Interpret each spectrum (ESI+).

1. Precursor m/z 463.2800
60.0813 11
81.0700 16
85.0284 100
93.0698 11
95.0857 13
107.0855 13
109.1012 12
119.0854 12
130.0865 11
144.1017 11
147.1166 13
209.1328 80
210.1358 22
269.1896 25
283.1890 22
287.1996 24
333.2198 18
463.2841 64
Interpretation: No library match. Tentative formulas, best first: C25H39N2O6+, score 0.44. Fragments with one fitting formula: 147.1166 C11H15+, 130.0865 C6H12NO2+, 119.0854 C9H11+, 109.1012 C8H13+, 107.0855 C8H11+, 95.0857 C7H11+, 93.0698 C7H9+, 85.0284 C4H5O2+, 81.0700 C6H9+, 60.0813 C3H10N+. tR 244 s.

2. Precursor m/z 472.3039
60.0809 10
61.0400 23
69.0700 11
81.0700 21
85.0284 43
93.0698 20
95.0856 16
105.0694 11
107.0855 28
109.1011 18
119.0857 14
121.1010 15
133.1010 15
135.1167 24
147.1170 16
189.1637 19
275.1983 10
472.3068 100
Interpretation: Tentative composition C28H42NO5+. tR 246 s.
Fragment ions: m/z 60.0809 C3H10N+; m/z 69.0700 C5H9+; m/z 81.0700 C6H9+; m/z 85.0284 C4H5O2+; m/z 93.0698 C7H9+; m/z 95.0856 C7H11+; m/z 105.0694 C8H9+; m/z 107.0855 C8H11+; m/z 109.1011 C8H13+; m/z 119.0857 C9H11+; m/z 121.1010 C9H13+; m/z 133.1010 C10H13+; m/z 135.1167 C10H15+; m/z 147.1170 C11H15+; m/z 189.1637 C14H21+; m/z 472.3068 C28H42NO5+ precursor

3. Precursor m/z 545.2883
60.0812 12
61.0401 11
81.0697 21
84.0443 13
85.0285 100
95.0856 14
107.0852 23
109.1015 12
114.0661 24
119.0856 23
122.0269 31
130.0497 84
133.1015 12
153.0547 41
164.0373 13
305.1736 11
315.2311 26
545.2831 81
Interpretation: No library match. Tentative formulas, best first: C26H45N2O8S+, score 0.29. Fragments with one fitting formula: 153.0547 C8H9O3+, 133.1015 C10H13+, 130.0497 C5H8NO3+, 119.0856 C9H11+, 114.0661 C4H8N3O+, 109.1015 C8H13+, 107.0852 C8H11+, 95.0856 C7H11+, 85.0285 C4H5O2+, 84.0443 C4H6NO+, 81.0697 C6H9+, 60.0812 C3H10N+. tR 249 s.

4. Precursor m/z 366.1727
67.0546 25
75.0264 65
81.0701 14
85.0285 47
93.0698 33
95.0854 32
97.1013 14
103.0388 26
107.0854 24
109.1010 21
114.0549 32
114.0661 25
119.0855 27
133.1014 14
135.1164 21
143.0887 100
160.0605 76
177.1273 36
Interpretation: Tentative composition C19H28NO4S+. tR 250 s.
Fragment ions: m/z 67.0546 C5H7+; m/z 75.0264 C3H7S+; m/z 81.0701 C6H9+; m/z 85.0285 C4H5O2+; m/z 93.0698 C7H9+; m/z 95.0854 C7H11+; m/z 97.1013 C7H13+; m/z 103.0388 C4H7O3+; m/z 107.0854 C8H11+; m/z 109.1010 C8H13+; m/z 114.0549 C5H8NO2+; m/z 119.0855 C9H11+; m/z 133.1014 C10H13+; m/z 135.1164 C10H15+; m/z 143.0887 C8H15S+; m/z 160.0605 C6H10NO4+; m/z 177.1273 C12H17O+ (C7H11NO3S lost)
Ranked candidates for C19H27NO4S [M+H]+: C=C1CCC2C(C)(CO)C(O)CCC2(C)C1CC=C1NC(=O)SC1=O: 0.10; C=C1CCC2C(C)(CO)C(O)CCC2(C)C1CC=C1SC(=O)NC1=O: 0.04; other: 0.86

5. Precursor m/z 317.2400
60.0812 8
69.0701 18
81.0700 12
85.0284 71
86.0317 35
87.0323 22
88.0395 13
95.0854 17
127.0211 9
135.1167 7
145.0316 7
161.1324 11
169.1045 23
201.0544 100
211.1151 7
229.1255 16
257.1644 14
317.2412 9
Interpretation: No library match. No confident formula. Fragments with one fitting formula: 95.0854 C7H11+, 88.0395 C3H6NO2+, 85.0284 C4H5O2+, 81.0700 C6H9+, 69.0701 C5H9+, 60.0812 C3H10N+. tR 254 s.

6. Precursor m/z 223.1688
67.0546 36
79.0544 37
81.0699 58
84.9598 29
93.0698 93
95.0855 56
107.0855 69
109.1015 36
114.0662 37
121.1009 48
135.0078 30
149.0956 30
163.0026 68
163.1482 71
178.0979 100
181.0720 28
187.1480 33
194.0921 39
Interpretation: The ion is C14H23O2+. tR 259 s.
Fragment ions: m/z 67.0546 C5H7+ (C9H16O2 lost); m/z 79.0544 C6H7+ (C8H16O2 lost); m/z 81.0699 C6H9+ (C8H14O2 lost); m/z 93.0698 C7H9+ (C7H14O2 lost); m/z 95.0855 C7H11+ (C7H12O2 lost); m/z 107.0855 C8H11+ (C6H12O2 lost); m/z 109.1015 C8H13+ (C6H10O2 lost); m/z 121.1009 C9H13+ (C5H10O2 lost); m/z 149.0956 C10H13O+ (C4H10O lost); m/z 163.1482 C12H19+ (C2H4O2 lost); m/z 187.1480 C14H19+ (2 H2O lost)

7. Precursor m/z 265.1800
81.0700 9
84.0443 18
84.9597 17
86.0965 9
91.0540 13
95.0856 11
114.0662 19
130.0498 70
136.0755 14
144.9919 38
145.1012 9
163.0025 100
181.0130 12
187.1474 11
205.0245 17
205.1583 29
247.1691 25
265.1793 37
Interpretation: Tentative composition C16H25O3+. Another ion of the same compound would help confirm this. Some main peaks are unassigned, so the spectrum may be mixed. tR 264 s.

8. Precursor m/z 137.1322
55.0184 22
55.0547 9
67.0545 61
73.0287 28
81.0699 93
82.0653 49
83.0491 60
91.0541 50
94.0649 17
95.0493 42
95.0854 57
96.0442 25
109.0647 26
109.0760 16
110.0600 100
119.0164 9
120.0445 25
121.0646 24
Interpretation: The ion is C10H17+. tR 272 s.

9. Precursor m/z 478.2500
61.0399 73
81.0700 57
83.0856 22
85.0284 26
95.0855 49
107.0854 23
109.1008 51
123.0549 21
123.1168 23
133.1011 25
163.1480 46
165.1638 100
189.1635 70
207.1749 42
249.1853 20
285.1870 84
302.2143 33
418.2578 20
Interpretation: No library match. No confident formula. Fragments with one fitting formula: 165.1638 C12H21+, 163.1480 C12H19+, 133.1011 C10H13+, 123.1168 C9H15+, 109.1008 C8H13+, 107.0854 C8H11+, 95.0855 C7H11+, 85.0284 C4H5O2+, 83.0856 C6H11+, 81.0700 C6H9+. tR 285 s.

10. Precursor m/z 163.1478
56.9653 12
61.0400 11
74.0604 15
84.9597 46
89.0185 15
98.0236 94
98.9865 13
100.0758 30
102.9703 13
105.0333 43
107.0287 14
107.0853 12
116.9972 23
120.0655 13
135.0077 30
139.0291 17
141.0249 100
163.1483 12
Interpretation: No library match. No confident formula. Losses from the precursor: C4H8 to 107.0853. Fragments with one fitting formula: 107.0853 C8H11+. tR 287 s.

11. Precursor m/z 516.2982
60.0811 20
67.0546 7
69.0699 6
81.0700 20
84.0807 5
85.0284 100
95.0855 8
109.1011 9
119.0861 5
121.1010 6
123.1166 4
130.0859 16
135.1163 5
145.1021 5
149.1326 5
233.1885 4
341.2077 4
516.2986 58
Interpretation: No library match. No confident formula. Fragments with one fitting formula: 149.1326 C11H17+, 121.1010 C9H13+, 109.1011 C8H13+, 95.0855 C7H11+, 85.0284 C4H5O2+, 81.0700 C6H9+, 69.0699 C5H9+, 67.0546 C5H7+, 60.0811 C3H10N+. tR 300 s.

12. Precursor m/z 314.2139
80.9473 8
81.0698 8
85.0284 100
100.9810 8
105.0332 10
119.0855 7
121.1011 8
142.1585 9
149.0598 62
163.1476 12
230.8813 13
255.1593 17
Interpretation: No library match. Tentative formulas, best first: C17H32NO2S+, score 0.19. Fragments with one fitting formula: 163.1476 C12H19+, 142.1585 C9H20N+, 121.1011 C9H13+, 85.0284 C4H5O2+, 81.0698 C6H9+. tR 315 s.

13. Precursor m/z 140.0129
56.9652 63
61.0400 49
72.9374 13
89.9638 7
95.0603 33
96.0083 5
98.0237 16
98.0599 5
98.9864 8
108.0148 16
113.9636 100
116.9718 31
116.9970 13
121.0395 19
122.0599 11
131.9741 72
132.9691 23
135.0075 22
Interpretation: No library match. No confident formula. tR 360 s.

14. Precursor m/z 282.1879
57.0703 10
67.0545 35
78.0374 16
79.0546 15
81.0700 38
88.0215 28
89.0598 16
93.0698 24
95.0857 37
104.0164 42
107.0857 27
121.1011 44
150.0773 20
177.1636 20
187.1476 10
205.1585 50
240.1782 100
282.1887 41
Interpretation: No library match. Tentative formulas, best first: C16H28NOS+, score 0.83. The first would be C16H27NOS as [M+H]+. Assuming C16H28NOS+: assigned ions: 240.1782 C14H26NS+, 205.1585 C14H21O+, 187.1476 C14H19+, 177.1636 C13H21+, 121.1011 C9H13+, 107.0857 C8H11+, 104.0164 C3H6NOS+, 95.0857 C7H11+, 93.0698 C7H9+, 88.0215 C3H6NS+, 81.0700 C6H9+, 79.0546 C6H7+, 78.0374 C2H8NS+, 67.0545 C5H7+, 57.0703 C4H9+. Losses from the precursor: C2H2O to 240.1782. tR 374 s.

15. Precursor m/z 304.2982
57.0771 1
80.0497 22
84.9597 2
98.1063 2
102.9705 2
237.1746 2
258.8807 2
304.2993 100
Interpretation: The ion is C21H38N+. Class: Pyridines and derivatives. This scan alone may not settle the call. tR 405 s.
Fragment ions: m/z 80.0497 C5H6N+; m/z 304.2993 C21H38N+ precursor

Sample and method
Organism or sample type: Homo sapiens
Instrument: Q Exactive
Preparation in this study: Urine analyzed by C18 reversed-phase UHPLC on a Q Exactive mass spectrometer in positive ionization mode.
Material: urine
Clinical group: healthy
Method: C18 RP-UHPLC positive mode, Q Exactive
Study: SEED Grants - - Urine
Keywords: GNPS, Urine, SEED Grants, Metabolomics
Accession: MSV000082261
